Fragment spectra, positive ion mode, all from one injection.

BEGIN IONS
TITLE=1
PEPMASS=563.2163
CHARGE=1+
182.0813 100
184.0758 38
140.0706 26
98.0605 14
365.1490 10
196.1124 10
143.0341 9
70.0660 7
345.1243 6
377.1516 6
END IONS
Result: Small ions: 143.0341 C6H7O4+, 140.0706 C7H10NO2+, 98.0605 C5H8NO+. Eluted at 15.4 min.

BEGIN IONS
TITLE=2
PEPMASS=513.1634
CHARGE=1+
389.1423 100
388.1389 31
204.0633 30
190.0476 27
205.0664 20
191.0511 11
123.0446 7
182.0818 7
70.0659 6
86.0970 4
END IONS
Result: Tentative composition C27H26N2NaO7+. Another ion of the same compound would help confirm this. Eluted at 15.7 min.

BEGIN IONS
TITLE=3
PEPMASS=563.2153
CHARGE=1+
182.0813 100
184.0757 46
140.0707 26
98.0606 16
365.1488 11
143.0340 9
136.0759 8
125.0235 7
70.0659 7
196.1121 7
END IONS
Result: Small ions: 143.0340 C6H7O4+, 140.0707 C7H10NO2+, 136.0759 C8H10NO+, 125.0235 C6H5O3+, 98.0606 C5H8NO+. Eluted at 15.4 min.

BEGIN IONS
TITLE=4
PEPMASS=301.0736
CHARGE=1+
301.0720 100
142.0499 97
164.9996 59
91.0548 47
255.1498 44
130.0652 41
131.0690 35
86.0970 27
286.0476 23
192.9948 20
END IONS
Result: Small ions: 130.0652 C9H8N+, 91.0548 C7H7+, 86.0970 C5H12N+. Possible markers: 130.0652 (indole methylene), 91.0548 (benzyl or tropylium). Eluted at 15.8 min.

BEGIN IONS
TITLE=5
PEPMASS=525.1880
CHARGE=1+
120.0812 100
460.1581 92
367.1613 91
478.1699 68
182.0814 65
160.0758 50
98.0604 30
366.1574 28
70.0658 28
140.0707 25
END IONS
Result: Small ions: 140.0707 C7H10NO2+, 120.0812 C8H10N+, 98.0604 C5H8NO+. Possible markers: 120.0812 (phenylalanine immonium). Eluted at 15.6 min.

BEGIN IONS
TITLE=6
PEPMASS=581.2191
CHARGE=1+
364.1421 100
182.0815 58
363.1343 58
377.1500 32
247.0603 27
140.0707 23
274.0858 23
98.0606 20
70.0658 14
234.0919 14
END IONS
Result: Small ions: 140.0707 C7H10NO2+, 98.0606 C5H8NO+. Eluted at 15.6 min.

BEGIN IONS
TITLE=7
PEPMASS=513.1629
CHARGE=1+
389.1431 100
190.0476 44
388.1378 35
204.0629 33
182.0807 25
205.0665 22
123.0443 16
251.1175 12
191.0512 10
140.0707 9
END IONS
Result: The ion is C27H26N2NaO7+. Another ion of the same compound would help confirm this. Eluted at 15.4 min.

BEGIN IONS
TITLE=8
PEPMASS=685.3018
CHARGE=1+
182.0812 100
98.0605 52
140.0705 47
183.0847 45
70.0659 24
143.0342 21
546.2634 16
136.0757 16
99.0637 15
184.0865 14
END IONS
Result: Small ions: 143.0342 C6H7O4+, 140.0705 C7H10NO2+, 136.0757 C8H10NO+, 98.0605 C5H8NO+. Possible markers: 136.0757 (tyrosine immonium). Eluted at 15.3 min.

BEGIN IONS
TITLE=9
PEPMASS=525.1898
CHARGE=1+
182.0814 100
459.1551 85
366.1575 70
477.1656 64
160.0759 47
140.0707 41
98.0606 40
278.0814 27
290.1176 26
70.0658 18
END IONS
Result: Small ions: 140.0707 C7H10NO2+, 98.0606 C5H8NO+. Eluted at 15.5 min.

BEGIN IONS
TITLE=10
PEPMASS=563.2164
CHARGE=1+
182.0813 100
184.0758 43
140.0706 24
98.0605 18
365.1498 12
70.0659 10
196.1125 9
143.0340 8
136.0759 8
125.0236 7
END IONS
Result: Small ions: 143.0340 C6H7O4+, 140.0706 C7H10NO2+, 136.0759 C8H10NO+, 125.0236 C6H5O3+, 98.0605 C5H8NO+. Eluted at 15.6 min.

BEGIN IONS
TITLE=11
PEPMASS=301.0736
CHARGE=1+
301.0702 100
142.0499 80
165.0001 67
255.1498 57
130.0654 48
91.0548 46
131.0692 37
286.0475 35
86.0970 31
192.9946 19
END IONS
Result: Small ions: 130.0654 C9H8N+, 91.0548 C7H7+, 86.0970 C5H12N+. Possible markers: 130.0654 (indole methylene), 91.0548 (benzyl or tropylium). Eluted at 15.7 min.

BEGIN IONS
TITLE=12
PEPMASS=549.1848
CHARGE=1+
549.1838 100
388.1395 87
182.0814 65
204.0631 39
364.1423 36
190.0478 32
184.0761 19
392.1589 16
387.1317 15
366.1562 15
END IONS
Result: Losses from the precursor: C6H10O5 to 387.1317. Candidate ion formulas, none certain: C27H30N2NaO9+ (score 0.08, explains 96%). Eluted at 15.6 min.

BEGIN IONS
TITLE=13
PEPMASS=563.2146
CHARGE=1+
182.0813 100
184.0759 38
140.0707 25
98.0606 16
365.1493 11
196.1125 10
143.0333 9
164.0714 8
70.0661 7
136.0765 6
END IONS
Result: Small ions: 140.0707 C7H10NO2+, 136.0765 C8H10NO+, 98.0606 C5H8NO+. Eluted at 15.7 min.

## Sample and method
Study organism: Streptomyces
Mass spectrometer: Q Exactive
Sample: extract: methanol; genotype: wild type
Study: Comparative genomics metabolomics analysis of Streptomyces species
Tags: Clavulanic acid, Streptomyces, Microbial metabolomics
